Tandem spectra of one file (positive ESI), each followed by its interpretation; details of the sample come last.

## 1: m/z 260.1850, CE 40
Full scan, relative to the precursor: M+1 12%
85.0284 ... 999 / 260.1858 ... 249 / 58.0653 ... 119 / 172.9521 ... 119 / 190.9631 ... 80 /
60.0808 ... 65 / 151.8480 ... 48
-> Best ion formula, uncertain: C13H26NO4+. Eluted at 9.0 min.
Fragment ions: 58.0653 = C3H8N+; 60.0808 = C3H10N+; 85.0284 = C4H5O2+; 260.1858 = C13H26NO4+ (precursor)

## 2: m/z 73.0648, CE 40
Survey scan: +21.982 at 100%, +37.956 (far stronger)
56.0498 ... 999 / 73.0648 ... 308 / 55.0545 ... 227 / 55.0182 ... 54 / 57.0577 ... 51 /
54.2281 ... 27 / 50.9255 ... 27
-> The ion is C4H9O+. Possibly formed in the source. Much of the strong signal is not assigned to this ion. Eluted at 9.4 min.

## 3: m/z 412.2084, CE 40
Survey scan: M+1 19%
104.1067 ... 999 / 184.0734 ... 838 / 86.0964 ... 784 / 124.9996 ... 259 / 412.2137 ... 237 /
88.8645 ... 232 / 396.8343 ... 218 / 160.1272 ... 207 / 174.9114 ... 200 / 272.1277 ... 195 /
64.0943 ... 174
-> A weak lead: LPC 9:1;O, C17H34NO8P, [M+H]+. Eluted at 8.3 min.
Fragment ions: 86.0964 = C5H12N+; 104.1067 = C5H14NO+; 124.9996 = C2H6O4P+; 184.0734 = C5H15NO4P+; 412.2137 = C17H35NO8P+ (precursor)

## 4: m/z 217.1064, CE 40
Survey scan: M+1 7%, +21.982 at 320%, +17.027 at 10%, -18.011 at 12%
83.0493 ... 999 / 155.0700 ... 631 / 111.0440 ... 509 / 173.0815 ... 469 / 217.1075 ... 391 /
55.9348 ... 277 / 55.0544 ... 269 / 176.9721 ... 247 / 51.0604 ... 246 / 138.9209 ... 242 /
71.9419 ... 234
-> Likely formula C10H16O5 ([M+H]+, ion C10H17O5+). This scan alone may not settle the call. Eluted at 8.9 min.
Structure candidates, most likely first: Lactone G (AA-DEG), O=C1CCCCC(=O)OCCOCCO1 as [M+H]+ (0.30); bis(2-hydroxyethyl) hexanedioate, O=C(CCCCC(=O)OCCO)OCCO as [M+H-H2O]+ (0.12); something else (0.58)
Fragment ions: 55.0544 = C4H7+; 83.0493 = C5H7O+; 111.0440 = C6H7O2+; 155.0700 = C8H11O3+; 173.0815 = C8H13O4+; 217.1075 = C10H17O5+ (precursor)

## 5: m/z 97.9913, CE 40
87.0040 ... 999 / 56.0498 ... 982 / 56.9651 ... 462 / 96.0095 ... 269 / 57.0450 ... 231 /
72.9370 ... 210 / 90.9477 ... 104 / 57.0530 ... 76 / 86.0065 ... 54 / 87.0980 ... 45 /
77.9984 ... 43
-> Unknown. The spectrum may be mixed. Eluted at 8.5 min.

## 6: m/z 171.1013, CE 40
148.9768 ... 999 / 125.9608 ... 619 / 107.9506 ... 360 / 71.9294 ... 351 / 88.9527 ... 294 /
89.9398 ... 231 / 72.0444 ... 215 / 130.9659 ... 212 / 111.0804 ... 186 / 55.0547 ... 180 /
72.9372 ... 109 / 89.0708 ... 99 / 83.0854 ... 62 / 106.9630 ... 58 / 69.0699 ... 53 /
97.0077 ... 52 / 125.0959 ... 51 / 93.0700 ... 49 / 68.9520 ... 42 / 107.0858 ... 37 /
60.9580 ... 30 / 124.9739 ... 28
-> The ion is C9H15O3+. Much of the strong signal is not assigned to this ion. The spectrum may be mixed. Eluted at 8.8 min.

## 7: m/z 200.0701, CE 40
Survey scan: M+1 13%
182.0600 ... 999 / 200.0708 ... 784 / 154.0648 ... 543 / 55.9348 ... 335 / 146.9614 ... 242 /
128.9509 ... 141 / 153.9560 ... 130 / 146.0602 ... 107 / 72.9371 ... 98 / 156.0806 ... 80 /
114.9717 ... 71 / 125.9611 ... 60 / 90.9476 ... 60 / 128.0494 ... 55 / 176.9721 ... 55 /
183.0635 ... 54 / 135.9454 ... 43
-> Likely 3-quinolin-2-ylprop-2-enoic acid, O=C(O)C=Cc1ccc2ccccc2n1 (C12H9NO2, [M+H]+). Eluted at 9.6 min.
Structure candidates for C12H9NO2 [M+H]+, most likely first: 3-quinolin-2-ylprop-2-enoic acid, O=C(O)C=Cc1ccc2ccccc2n1 (0.71); something else (0.29)
Fragment ions: 128.0494 = C9H6N+; 146.0602 = C9H8NO+; 154.0648 = C11H8N+; 156.0806 = C11H10N+; 182.0600 = C12H8NO+; 200.0708 = C12H10NO2+ (precursor)

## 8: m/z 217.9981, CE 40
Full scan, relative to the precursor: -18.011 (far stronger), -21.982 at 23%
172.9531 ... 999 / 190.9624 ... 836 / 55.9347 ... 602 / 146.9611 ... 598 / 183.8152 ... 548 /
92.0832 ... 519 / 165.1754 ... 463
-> Likely inorganic or metal-containing ion. Eluted at 9.5 min.

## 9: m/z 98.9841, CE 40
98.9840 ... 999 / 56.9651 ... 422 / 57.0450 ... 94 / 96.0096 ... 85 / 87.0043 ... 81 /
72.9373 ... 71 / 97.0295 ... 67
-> Best ion formula, uncertain: C2H4KO2+. The call may need more than this one scan. The spectrum may be mixed. Eluted at 8.7 min.

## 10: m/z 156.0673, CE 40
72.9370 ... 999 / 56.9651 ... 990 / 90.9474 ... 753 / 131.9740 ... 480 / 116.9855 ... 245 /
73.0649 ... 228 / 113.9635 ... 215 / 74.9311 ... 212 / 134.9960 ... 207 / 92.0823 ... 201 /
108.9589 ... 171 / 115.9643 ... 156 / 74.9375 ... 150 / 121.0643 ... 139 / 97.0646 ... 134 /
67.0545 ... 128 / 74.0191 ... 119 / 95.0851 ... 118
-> No annotation. Eluted at 9.4 min.

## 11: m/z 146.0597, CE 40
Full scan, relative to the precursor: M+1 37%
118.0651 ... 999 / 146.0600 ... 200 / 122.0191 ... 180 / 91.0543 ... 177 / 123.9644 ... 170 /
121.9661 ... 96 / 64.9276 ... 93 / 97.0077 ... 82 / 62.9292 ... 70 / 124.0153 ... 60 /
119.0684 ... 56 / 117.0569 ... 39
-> Mass differences fit CO to 118.0651. Eluted at 9.7 min.

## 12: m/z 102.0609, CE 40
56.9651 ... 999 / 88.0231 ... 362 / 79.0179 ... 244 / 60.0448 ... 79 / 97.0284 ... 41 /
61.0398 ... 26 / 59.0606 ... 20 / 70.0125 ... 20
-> No annotation. The spectrum may be mixed. Eluted at 8.3 min.

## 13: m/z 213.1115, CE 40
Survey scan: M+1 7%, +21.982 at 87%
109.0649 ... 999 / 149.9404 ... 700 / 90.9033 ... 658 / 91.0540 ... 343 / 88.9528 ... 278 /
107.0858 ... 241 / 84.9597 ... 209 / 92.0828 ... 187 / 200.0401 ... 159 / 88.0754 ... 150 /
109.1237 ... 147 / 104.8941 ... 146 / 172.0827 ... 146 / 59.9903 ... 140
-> Best ion formula, uncertain: C11H17O4+. The call may need more than this one scan. Much of the strong signal is not assigned to this ion. Eluted at 8.6 min.

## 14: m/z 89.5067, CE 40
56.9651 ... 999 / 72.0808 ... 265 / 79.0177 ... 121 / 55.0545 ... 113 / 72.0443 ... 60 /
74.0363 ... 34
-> Unknown. Eluted at 9.5 min.

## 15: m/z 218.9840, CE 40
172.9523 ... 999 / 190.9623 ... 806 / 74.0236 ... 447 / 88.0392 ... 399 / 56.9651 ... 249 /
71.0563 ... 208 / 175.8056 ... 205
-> Likely inorganic or metal-containing ion. Eluted at 8.5 min.

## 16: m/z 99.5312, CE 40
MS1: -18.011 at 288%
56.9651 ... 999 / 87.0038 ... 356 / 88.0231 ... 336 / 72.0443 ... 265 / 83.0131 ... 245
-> No confident match or formula. Eluted at 8.8 min.

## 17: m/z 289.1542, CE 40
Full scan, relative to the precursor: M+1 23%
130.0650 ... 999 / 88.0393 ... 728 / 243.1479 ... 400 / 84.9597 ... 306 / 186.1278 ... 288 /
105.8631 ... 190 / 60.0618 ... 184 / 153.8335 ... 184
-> Likely formula C16H20N2O3 ([M+H]+, ion C16H21N2O3+). Eluted at 9.2 min.
Structure candidates for C16H20N2O3 [M+H]+, most likely first: 2-[(2-indol-1-ylacetyl)amino]-3-methylpentanoic acid, CCC(C)C(NC(=O)Cn1ccc2ccccc21)C(=O)O (0.17); 2-[(2-indol-1-ylacetyl)amino]-4-methylpentanoic acid, CC(C)CC(NC(=O)Cn1ccc2ccccc21)C(=O)O (0.12); Indole-3-acetyl-L-leucine, CC(C)CC(NC(=O)Cc1c[nH]c2ccccc12)C(=O)O (0.09); Indole-3-acetyl-L-isoleucine, CCC(C)C(NC(=O)Cc1c[nH]c2ccccc12)C(=O)O (0.04); something else (0.58)
Fragment ions: 88.0393 = C3H6NO2+; 130.0650 = C9H8N+; 186.1278 = C13H16N+

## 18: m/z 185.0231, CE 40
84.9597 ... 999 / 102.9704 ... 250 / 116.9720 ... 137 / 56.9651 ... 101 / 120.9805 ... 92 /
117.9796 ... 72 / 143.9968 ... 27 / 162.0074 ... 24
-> Likely calcium adduct ion: CaC5H9N2O3+. The spectrum may be mixed. Eluted at 9.3 min.

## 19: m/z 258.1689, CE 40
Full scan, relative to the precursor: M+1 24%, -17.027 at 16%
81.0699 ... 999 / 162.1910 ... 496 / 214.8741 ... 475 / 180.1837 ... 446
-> Best ion formula, uncertain: C13H24NO4+. This scan alone may not settle the call. Much of the strong signal is not assigned to this ion. Eluted at 8.6 min.

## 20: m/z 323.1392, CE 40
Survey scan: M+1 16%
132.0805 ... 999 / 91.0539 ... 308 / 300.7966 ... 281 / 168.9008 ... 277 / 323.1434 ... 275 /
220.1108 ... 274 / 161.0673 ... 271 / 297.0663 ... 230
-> Unassigned. Eluted at 9.5 min.

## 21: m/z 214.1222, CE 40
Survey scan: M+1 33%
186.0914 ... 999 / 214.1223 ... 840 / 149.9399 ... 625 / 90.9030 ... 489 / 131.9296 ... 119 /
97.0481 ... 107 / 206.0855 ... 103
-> The ion is C14H16NO+. Eluted at 9.7 min.

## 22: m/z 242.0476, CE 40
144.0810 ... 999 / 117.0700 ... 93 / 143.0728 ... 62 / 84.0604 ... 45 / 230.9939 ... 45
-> Formula candidates: C10H12NO4S+ (79% of fragment height). The first would be C10H11NO4S as [M+H]+. Under C10H12NO4S+: peaks explained: 144.0810 C10H10N+, 117.0700 C9H9+. Eluted at 9.3 min.

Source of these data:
Source: Canis lupus familiaris
Acquired on: Thermo Q Exactive Orbitrap
Material: serum
Run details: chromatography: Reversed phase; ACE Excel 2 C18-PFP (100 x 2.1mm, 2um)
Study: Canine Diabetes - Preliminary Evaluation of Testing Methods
